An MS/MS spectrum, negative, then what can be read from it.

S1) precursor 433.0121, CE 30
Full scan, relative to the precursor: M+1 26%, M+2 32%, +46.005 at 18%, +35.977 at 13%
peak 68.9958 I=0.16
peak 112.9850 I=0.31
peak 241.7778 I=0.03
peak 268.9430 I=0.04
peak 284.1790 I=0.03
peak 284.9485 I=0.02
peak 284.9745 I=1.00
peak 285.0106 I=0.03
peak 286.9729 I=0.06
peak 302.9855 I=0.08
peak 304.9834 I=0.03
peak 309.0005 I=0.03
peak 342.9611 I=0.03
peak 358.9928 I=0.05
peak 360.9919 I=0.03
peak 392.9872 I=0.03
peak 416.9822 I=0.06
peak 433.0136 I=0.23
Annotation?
Likely inorganic or metal-containing ion. Retention time: 1.4 min.

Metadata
Acquired on: Thermo Q Exactive HF hybrid Orbitrap
Sample metadata: run type: pooled QC; material: HEK cells; chromatography: HILIC; XBridge BEH Amide (100 x 2.1mm,2.5um)
Data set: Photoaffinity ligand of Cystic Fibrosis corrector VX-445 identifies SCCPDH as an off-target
